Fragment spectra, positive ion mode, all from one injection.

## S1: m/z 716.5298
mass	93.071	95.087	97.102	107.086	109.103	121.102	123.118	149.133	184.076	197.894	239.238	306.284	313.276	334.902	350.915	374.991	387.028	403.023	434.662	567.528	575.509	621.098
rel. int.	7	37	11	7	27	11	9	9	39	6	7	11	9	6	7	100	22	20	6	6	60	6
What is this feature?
Low-mass fragments fit 123.118 C9H15+, 109.103 C8H13+, 97.102 C7H13+, 95.087 C7H11+, 93.071 C7H9+. RT 63.0 min.

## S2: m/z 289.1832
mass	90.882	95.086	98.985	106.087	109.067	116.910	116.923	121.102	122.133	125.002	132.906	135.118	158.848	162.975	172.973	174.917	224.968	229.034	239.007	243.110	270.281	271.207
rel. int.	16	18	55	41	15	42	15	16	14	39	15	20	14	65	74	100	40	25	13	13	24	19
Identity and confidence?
Low-mass fragments fit 135.118 C10H15+. RT 63.9 min.

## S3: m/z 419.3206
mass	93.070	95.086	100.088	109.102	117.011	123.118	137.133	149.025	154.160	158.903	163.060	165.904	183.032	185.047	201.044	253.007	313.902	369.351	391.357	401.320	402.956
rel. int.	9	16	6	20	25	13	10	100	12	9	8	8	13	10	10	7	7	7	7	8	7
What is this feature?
Low-mass fragments fit 123.118 C9H15+, 109.102 C8H13+, 100.088 C4H10N3+, 95.086 C7H11+. RT 60.9 min.

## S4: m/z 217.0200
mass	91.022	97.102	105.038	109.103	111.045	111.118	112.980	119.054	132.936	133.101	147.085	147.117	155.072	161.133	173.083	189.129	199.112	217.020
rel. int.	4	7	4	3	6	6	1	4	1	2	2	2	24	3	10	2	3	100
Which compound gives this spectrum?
Unassigned. RT 62.1 min.

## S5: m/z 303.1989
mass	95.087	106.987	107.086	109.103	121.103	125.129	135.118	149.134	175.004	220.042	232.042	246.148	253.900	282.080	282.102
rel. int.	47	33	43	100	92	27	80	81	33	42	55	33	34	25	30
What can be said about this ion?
Ranked ion formulas (unconfirmed): C16H31O3S+ (34% of fragment height). Low-mass fragments fit 149.134 C11H17+, 121.103 C9H13+, 109.103 C8H13+, 95.087 C7H11+. RT 59.5 min.

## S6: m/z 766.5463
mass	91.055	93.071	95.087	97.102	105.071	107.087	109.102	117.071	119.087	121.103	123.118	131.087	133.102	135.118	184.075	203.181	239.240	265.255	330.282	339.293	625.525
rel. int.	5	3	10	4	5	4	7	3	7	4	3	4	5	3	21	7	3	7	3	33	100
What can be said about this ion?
Low-mass fragments fit 119.087 C9H11+, 109.102 C8H13+, 95.087 C7H11+. RT 62.9 min.

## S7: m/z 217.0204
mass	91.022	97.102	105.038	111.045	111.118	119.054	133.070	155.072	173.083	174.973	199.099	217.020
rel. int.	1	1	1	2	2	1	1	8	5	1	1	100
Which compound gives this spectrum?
Not annotated. RT 64.4 min.

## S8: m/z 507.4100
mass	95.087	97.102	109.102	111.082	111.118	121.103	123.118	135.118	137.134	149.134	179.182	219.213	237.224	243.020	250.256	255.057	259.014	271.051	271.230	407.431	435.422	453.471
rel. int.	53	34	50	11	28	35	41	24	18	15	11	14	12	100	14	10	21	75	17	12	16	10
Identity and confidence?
Low-mass fragments fit 149.134 C11H17+, 137.134 C10H17+, 135.118 C10H15+, 123.118 C9H15+, 121.103 C9H13+, 111.118 C8H15+, 111.082 C7H11O+, 109.102 C8H13+, 97.102 C7H13+, 95.087 C7H11+. RT 63.2 min.

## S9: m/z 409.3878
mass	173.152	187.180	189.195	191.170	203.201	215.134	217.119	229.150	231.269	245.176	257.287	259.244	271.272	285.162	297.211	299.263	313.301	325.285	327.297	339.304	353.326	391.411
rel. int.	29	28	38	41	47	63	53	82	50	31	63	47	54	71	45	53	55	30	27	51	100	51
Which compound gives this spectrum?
No annotation. RT 63.6 min.

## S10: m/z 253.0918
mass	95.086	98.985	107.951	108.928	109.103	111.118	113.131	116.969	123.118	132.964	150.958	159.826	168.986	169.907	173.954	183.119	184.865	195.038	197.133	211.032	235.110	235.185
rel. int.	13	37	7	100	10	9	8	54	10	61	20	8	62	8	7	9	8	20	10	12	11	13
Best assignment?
Low-mass fragments fit 123.118 C9H15+, 111.118 C8H15+, 109.103 C8H13+, 95.086 C7H11+. RT 61.6 min.

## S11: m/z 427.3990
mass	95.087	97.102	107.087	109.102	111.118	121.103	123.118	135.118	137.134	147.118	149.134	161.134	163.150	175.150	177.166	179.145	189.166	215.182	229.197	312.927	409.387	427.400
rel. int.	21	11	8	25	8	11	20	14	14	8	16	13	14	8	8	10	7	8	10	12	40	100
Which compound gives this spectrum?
Low-mass fragments fit 163.150 C12H19+, 161.134 C12H17+, 149.134 C11H17+, 147.118 C11H15+, 137.134 C10H17+, 135.118 C10H15+, 123.118 C9H15+, 121.103 C9H13+, 111.118 C8H15+, 109.102 C8H13+, 107.087 C8H11+, 97.102 C7H13+, 95.087 C7H11+. RT 63.6 min.

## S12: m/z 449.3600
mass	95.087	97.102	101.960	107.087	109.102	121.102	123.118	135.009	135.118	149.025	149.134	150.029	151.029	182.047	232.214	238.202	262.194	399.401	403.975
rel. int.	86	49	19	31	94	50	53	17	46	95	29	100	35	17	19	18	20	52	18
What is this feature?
Low-mass fragments fit 149.134 C11H17+, 149.025 C8H5O3+, 135.118 C10H15+, 123.118 C9H15+, 109.102 C8H13+, 107.087 C8H11+, 97.102 C7H13+, 95.087 C7H11+. Commonly read as 149.025 (phthalate), though other structures fit. RT 64.8 min.

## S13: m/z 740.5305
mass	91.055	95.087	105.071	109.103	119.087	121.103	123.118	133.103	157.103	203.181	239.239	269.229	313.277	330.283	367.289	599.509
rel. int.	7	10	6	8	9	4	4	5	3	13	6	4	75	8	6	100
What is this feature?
Ranked ion formulas (unconfirmed): C45H74NO5S+ (100% of fragment height). Low-mass fragments fit 133.103 C10H13+, 119.087 C9H11+, 109.103 C8H13+, 105.071 C8H9+, 95.087 C7H11+, 91.055 C7H7+. RT 62.8 min.

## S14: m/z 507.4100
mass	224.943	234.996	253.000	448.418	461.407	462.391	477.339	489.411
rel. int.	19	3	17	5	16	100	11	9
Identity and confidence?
Mass differences fit CH3NO to 462.391, CH2O2 to 461.407. RT 58.7 min.

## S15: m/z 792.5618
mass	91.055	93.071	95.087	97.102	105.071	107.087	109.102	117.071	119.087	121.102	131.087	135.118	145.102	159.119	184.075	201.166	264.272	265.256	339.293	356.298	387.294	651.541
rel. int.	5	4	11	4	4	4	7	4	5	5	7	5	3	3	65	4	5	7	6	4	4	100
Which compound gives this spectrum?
Low-mass fragments fit 131.087 C10H11+, 121.102 C9H13+, 109.102 C8H13+, 95.087 C7H11+. RT 63.3 min.

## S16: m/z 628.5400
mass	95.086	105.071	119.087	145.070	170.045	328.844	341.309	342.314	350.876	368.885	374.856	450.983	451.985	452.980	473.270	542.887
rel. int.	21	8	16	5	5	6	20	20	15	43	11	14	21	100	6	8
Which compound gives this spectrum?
Likely inorganic or metal-containing ion. RT 60.1 min.

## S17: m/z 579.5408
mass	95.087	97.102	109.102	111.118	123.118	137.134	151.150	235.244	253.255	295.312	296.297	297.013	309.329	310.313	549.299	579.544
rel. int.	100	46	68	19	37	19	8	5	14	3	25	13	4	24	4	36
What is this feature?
Low-mass fragments fit 151.150 C11H19+, 137.134 C10H17+, 123.118 C9H15+, 111.118 C8H15+, 109.102 C8H13+, 97.102 C7H13+, 95.087 C7H11+. RT 62.3 min.

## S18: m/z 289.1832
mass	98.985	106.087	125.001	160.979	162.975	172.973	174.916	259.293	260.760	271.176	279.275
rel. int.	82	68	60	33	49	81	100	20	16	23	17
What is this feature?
Mass differences fit H2O to 271.176. RT 62.9 min.

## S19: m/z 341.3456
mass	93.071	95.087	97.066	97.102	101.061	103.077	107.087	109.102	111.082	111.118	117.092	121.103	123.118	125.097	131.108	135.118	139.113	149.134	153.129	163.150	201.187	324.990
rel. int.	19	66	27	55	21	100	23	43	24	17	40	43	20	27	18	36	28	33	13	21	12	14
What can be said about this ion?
Low-mass fragments fit 139.113 C9H15O+, 135.118 C10H15+, 131.108 C7H15O2+, 125.097 C8H13O+, 123.118 C9H15+, 121.103 C9H13+, 117.092 C6H13O2+, 111.118 C8H15+, 111.082 C7H11O+, 109.102 C8H13+, 107.087 C8H11+, 103.077 C5H11O2+, 101.061 C5H9O2+, 97.102 C7H13+, 97.066 C6H9O+, 95.087 C7H11+, 93.071 C7H9+. RT 63.3 min.

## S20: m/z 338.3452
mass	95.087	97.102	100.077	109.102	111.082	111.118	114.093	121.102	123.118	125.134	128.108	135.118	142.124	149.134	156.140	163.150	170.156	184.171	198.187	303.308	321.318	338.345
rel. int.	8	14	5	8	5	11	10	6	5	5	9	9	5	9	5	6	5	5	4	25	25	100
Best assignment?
Low-mass fragments fit 170.156 C10H20NO+, 156.140 C9H18NO+, 135.118 C10H15+, 128.108 C7H14NO+, 125.134 C9H17+, 123.118 C9H15+, 121.102 C9H13+, 114.093 C6H12NO+, 111.118 C8H15+, 111.082 C7H11O+, 109.102 C8H13+, 100.077 C5H10NO+, 97.102 C7H13+, 95.087 C7H11+. RT 59.7 min.

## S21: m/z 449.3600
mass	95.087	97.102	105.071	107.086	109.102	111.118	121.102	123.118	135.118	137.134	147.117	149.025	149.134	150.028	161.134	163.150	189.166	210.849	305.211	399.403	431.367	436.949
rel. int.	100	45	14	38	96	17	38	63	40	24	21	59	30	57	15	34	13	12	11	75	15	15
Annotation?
Low-mass fragments fit 163.150 C12H19+, 161.134 C12H17+, 149.134 C11H17+, 137.134 C10H17+, 135.118 C10H15+, 123.118 C9H15+, 121.102 C9H13+, 111.118 C8H15+, 109.102 C8H13+, 107.086 C8H11+, 105.071 C8H9+, 97.102 C7H13+, 95.087 C7H11+. RT 63.8 min.

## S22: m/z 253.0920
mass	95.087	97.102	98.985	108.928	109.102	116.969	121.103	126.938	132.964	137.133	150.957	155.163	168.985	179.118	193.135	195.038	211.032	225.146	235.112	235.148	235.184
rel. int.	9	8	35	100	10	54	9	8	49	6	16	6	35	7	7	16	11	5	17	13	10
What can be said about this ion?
Low-mass fragments fit 109.102 C8H13+, 95.087 C7H11+. RT 64.1 min.

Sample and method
Species: Mus musculus
Mass spectrometer: LTQ Orbitrap Velos
Preparation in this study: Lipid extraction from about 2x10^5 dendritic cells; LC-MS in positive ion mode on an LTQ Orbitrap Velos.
This injection: treatment: West Nile virus wild type (WNV-NY); method: lipidomics, positive mode, LTQ Orbitrap Velos; material: dendritic cells; time: 8 h
Project: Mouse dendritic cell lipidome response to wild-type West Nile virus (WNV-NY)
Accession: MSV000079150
